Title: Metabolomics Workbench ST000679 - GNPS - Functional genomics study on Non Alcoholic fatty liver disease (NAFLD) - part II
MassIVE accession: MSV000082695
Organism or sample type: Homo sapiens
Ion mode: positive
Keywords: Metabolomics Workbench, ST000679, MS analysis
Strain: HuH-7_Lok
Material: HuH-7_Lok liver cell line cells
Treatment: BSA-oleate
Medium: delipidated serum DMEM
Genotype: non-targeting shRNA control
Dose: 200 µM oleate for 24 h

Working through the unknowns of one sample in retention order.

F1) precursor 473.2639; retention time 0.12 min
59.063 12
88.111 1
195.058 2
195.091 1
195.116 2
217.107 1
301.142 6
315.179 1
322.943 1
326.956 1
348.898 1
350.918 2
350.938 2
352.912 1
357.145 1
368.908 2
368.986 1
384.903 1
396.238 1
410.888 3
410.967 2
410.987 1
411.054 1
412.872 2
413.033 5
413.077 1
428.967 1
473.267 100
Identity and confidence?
Small ions: 88.111 C5H14N+.

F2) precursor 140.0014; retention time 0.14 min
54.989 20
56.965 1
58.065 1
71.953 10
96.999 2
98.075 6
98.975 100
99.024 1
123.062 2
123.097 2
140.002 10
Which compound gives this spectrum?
Reads as inorganic or metal-containing ion. (p = 0.80)

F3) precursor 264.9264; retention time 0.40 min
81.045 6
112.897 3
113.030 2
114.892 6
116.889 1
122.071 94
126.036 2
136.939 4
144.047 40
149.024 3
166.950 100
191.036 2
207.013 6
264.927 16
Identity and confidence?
Precursor loses H3PO4 to 166.950.

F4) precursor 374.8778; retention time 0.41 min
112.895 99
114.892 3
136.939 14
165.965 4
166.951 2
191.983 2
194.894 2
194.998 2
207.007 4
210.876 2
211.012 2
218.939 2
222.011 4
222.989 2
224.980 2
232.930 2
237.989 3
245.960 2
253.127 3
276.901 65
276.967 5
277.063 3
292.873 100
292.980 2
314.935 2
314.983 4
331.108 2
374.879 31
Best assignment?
Reads as inorganic or metal-containing ion. (p = 0.80)

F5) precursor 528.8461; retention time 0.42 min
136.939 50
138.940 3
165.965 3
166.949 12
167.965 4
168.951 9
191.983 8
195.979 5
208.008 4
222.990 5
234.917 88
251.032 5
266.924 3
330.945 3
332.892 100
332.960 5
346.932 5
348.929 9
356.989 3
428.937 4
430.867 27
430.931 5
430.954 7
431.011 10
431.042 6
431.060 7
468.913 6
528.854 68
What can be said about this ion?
Reads as inorganic or metal-containing ion. (p = 0.80)

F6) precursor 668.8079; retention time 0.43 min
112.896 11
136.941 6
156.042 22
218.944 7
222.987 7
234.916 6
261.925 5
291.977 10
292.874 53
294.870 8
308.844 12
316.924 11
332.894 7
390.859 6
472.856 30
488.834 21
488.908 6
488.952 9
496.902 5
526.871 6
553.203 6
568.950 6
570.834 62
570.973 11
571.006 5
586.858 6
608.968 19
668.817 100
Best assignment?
Reads as inorganic or metal-containing ion. (p = 0.80)

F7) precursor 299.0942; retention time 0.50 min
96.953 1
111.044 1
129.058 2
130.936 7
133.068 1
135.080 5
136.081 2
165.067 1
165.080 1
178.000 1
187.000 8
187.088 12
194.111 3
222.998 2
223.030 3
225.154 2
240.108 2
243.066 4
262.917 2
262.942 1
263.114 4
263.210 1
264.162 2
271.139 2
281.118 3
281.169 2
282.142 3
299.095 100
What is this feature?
Ion formula probably C17H16ClN2O+.

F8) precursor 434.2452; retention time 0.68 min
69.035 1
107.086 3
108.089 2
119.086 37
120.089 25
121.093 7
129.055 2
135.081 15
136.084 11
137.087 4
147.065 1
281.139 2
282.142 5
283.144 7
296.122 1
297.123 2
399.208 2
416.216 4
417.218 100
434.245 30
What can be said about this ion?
Tentative formulas, best first: C26H32N3O3+ (score 0.41, explains 78%). Precursor loses NH3 to 417.218. Small ions: 119.086 C9H11+.

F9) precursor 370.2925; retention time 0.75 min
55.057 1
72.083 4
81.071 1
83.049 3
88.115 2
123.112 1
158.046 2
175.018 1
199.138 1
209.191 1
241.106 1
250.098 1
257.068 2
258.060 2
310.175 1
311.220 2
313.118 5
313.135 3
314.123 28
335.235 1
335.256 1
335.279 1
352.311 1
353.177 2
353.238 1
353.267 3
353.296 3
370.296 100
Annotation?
Ion formula probably C21H40NO4+. The call may need more than this one scan.

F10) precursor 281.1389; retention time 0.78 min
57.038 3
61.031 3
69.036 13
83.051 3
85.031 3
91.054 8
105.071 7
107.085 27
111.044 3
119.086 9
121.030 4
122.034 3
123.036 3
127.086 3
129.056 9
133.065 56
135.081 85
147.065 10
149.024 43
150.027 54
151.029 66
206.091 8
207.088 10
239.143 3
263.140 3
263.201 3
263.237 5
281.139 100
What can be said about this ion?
Likely formula C15H20O5 ([M+H]+, ion C15H21O5+). (p = 0.74).
Fragment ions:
281.139 = C15H21O5+ precursor
149.024 = C8H5O3+
147.065 = C6H11O4+
135.081 = C9H11O+
133.065 = C9H9O+
119.086 = C9H11+
111.044 = C6H7O2+
107.085 = C8H11+
91.054 = C7H7+

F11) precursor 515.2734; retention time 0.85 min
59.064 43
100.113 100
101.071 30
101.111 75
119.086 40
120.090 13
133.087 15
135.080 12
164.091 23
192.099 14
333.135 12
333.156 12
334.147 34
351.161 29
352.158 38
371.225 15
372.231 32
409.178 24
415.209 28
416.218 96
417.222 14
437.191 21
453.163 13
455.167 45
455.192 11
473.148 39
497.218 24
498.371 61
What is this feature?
Small ions: 119.086 C9H11+, 101.071 C4H9N2O+, 100.113 C6H14N+.

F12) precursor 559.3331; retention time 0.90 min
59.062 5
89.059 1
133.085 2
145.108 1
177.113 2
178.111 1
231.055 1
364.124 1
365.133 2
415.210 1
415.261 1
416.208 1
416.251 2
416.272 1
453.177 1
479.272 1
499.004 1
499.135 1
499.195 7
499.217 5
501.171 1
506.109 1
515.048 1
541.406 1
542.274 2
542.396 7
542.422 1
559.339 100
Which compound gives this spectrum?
Small ions: 145.108 C5H13N4O+, 89.059 C4H9O2+.

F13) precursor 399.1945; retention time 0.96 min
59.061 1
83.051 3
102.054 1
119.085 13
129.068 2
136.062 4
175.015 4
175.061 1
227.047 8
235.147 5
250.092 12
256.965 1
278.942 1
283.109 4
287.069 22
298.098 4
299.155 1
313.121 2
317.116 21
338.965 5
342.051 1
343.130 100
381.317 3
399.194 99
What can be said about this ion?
Tentative formulas, best first: C19H31N2O5S+ (score 0.11, explains 76%).

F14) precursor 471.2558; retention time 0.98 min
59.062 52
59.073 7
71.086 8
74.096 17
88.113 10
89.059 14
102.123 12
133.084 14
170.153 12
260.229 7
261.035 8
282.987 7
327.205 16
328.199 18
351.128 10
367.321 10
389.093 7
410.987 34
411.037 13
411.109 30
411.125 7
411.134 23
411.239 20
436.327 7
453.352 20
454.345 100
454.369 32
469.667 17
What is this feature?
Small ions: 89.059 C4H9O2+, 88.113 C5H14N+, 74.096 C4H12N+, 71.086 C5H11+.

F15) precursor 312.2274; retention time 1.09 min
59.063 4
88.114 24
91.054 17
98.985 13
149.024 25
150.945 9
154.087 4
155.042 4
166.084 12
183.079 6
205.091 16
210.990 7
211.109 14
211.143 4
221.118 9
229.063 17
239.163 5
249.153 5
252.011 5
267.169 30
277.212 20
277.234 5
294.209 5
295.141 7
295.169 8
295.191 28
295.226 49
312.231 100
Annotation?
Tentative formulas, best first: C16H30N3O3+ (score 0.15, explains 40%). Precursor loses C2H7N to 267.169. Small ions: 91.054 C7H7+.

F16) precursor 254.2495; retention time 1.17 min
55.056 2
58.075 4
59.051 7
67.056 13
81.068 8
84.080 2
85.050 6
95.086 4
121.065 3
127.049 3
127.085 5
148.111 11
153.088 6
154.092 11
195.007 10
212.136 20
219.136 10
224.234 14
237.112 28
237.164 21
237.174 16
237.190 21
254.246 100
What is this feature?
Small ions: 95.086 C7H11+.

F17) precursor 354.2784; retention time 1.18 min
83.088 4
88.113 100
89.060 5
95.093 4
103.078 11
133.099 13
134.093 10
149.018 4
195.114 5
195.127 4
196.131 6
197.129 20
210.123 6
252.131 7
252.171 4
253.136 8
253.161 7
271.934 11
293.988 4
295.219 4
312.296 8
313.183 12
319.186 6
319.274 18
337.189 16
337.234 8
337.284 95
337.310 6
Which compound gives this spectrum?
Small ions: 89.060 C4H9O2+, 88.113 C5H14N+.

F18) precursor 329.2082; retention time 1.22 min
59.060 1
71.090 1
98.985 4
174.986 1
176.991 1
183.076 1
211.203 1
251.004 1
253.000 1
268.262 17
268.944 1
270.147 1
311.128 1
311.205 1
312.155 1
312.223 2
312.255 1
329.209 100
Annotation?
Ion formula probably C16H34KO4+. Another ion of the same compound would help confirm this.

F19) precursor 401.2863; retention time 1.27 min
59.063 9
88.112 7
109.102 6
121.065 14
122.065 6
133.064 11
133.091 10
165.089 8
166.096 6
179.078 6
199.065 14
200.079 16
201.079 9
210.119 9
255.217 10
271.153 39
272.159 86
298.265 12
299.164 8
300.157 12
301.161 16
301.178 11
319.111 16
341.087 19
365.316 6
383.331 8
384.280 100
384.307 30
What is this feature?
Small ions: 109.102 C8H13+, 88.112 C5H14N+.
